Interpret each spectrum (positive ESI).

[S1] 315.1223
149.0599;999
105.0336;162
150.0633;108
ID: Likely Diethylene glycol dibenzoate, O=C(OCCOCCOC(=O)c1ccccc1)c1ccccc1 (C18H18O5, [M+H]+). Retention 13 s.
Candidates for C18H18O5 [M+H]+, with the chance of each: Diethylene glycol dibenzoate, O=C(OCCOCCOC(=O)c1ccccc1)c1ccccc1 (0.84); none of these (0.16)
Peak formulas, by exact mass: 105.0336 C7H5O+ benzoyl; 149.0599 C9H9O2+ (piece *CCOC(=O)c1ccccc1)

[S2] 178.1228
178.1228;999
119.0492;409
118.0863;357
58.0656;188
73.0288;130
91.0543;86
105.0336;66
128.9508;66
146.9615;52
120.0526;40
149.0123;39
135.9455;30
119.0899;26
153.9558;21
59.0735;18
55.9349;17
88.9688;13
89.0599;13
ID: Tentatively trimethyl(phenacyl)azanium, C[N+](C)(C)CC(=O)c1ccccc1 or a related isomer (C11H16NO, [M]+). Retention 15 s.
Candidates for C11H16NO [M]+, with the chance of each: trimethyl(phenacyl)azanium, C[N+](C)(C)CC(=O)c1ccccc1 (0.44); none of these (0.56)
Peak formulas, by exact mass: 58.0656 C3H8N+; 91.0543 C7H7+ (C4H9NO lost); 105.0336 C7H5O+ (C4H11N lost); 119.0492 C8H7O+ (C3H9N lost); 178.1228 C11H16NO+ (precursor)

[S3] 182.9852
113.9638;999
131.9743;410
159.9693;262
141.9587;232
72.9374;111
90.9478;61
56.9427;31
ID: Reads as inorganic or metal-containing ion. Retention 15 s.

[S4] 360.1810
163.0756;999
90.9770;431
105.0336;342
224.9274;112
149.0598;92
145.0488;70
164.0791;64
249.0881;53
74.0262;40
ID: Tentatively Di(propylene glycol) dibenzoate, CC(COCC(C)OC(=O)c1ccccc1)OC(=O)c1ccccc1 (C20H22O5, [M+NH4]+). Retention 15 s.
Candidates for C20H22O5 [M+NH4]+, with the chance of each: Di(propylene glycol) dibenzoate, CC(COCC(C)OC(=O)c1ccccc1)OC(=O)c1ccccc1 (0.60); 2-(2-benzoyloxypropoxy)propyl benzoate, CC(COC(=O)c1ccccc1)OCC(C)OC(=O)c1ccccc1 (0.14); 2-(1-benzoyloxypropan-2-yloxy)propyl benzoate, CC(COC(=O)c1ccccc1)OC(C)COC(=O)c1ccccc1 (0.06); 3-(3-benzoyloxypropoxy)propyl benzoate, O=C(OCCCOCCCOC(=O)c1ccccc1)c1ccccc1 (0.04); none of these (0.16)
Peak formulas, by exact mass: 105.0336 C7H5O+; 145.0488 C6H9O4+; 149.0598 C9H9O2+; 163.0756 C10H11O2+

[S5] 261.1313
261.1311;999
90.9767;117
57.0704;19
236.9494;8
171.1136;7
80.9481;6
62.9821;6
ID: Ion formula C10H22NaO6+; adduct and structure open. Another ion of the same compound would help confirm this. Retention 16 s.

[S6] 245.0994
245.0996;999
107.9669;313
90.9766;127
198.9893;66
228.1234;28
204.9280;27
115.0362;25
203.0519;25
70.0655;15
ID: Ion formula probably C9H18NaO6+. This scan alone may not settle the call. Retention 16 s.

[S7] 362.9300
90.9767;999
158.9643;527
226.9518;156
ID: Probably not a sample metabolite as such: salt cluster ion, C2H9O10SNa6+. Retention 16 s.

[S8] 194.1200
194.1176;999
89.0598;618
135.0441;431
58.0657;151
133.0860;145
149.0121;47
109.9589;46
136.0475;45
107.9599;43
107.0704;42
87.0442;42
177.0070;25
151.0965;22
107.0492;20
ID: Likely formula C11H15NO2 ([M+H]+, ion C11H16NO2+). Retention 17 s.
Peak formulas, by exact mass: 58.0657 C3H8N+; 87.0442 C4H7O2+; 135.0441 C8H7O2+ (C3H9N lost); 194.1176 C11H16NO2+ (precursor)

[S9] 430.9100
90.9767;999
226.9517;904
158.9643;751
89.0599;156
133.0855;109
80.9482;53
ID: Reads as inorganic or metal-containing ion. Retention 17 s.

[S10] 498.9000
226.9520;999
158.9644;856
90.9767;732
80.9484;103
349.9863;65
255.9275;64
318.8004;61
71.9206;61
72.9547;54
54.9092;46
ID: Probably not a sample metabolite as such: salt cluster ion, C7H3O10F6Na6+. Retention 17 s.

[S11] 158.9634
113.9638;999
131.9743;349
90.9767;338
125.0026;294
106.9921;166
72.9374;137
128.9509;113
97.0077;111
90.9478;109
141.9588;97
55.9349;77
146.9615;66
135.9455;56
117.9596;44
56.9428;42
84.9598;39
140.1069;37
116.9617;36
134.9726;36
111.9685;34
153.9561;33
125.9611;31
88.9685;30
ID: Reads as inorganic or metal-containing ion. Retention 17 s.

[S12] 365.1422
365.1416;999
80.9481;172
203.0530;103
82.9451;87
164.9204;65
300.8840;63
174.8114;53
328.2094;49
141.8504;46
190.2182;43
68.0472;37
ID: Ion formula probably C13H26NaO10+. Another ion of the same compound would help confirm this. Retention 18 s.

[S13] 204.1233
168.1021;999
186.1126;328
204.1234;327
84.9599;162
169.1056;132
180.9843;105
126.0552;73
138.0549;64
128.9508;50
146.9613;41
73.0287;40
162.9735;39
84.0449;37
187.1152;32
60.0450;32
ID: Ion formula probably C9H18NO4+. Another ion of the same compound would help confirm this. Retention 18 s.
Peak formulas, by exact mass: 126.0552 C6H8NO2+ (C3H10O2 lost); 138.0549 C7H8NO2+ (C2H10O2 lost); 168.1021 C9H14NO2+ (2 H2O lost); 186.1126 C9H16NO3+ (H2O lost); 204.1234 C9H18NO4+ (precursor)

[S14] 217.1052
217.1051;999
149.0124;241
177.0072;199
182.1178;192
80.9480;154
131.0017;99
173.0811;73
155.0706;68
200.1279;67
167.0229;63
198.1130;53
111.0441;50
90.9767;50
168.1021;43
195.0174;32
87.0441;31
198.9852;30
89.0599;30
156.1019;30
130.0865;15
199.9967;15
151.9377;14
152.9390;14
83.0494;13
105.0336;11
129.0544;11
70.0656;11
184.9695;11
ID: Ion formula probably C9H14N4NaO+. This scan alone may not settle the call. Retention 18 s.

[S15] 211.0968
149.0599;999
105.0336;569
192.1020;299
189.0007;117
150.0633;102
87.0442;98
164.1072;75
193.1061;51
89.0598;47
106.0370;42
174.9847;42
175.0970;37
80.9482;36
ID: Likely formula C11H14O4 ([M+H]+, ion C11H15O4+). This scan alone may not settle the call. Retention 18 s.
Candidates for C11H14O4 [M+H]+, with the chance of each: 2-(2-Hydroxyethoxy)ethyl benzoate, O=C(OCCOCCO)c1ccccc1 (0.29); 2-(methoxymethoxy)ethyl benzoate, COCOCCOC(=O)c1ccccc1 (0.09); none of these (0.62)
Peak formulas, by exact mass: 87.0442 C4H7O2+; 89.0598 C4H9O2+; 105.0336 C7H5O+; 149.0599 C9H9O2+ (C2H6O2 lost)

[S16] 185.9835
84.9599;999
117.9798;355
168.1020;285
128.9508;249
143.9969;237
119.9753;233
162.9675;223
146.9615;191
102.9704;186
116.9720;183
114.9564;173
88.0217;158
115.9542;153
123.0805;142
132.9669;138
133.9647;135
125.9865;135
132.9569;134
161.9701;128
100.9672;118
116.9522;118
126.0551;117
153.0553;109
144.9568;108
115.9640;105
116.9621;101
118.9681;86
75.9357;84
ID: Reads as inorganic or metal-containing ion. Retention 19 s.

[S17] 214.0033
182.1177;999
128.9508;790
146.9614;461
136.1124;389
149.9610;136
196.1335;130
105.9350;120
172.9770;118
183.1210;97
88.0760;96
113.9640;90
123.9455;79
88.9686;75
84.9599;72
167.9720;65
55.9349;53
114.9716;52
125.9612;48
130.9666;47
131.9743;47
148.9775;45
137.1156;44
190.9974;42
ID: Reads as inorganic or metal-containing ion. Retention 21 s.

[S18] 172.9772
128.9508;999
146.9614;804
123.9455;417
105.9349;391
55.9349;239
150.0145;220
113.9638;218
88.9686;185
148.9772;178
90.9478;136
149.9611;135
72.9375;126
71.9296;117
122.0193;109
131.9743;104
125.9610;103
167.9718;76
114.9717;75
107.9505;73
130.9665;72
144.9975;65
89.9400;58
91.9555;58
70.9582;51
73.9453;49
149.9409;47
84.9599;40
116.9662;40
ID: Reads as inorganic or metal-containing ion. Retention 21 s.

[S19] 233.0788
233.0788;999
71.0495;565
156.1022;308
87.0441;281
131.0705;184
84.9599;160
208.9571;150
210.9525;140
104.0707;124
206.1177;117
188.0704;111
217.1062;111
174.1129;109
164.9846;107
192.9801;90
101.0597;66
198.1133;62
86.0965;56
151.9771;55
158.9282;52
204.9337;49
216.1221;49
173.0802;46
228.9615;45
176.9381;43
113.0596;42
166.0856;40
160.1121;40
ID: Ion formula C11H14NaO4+; adduct and structure open. Another ion of the same compound would help confirm this. Retention 22 s.

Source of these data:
Source: Homo sapiens
MS platform: Q Exactive
Study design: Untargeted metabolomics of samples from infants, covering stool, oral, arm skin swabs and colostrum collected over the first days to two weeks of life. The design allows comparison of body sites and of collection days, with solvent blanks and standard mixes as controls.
Extract: ethanol-water (9:1)
Run type: standard
Method: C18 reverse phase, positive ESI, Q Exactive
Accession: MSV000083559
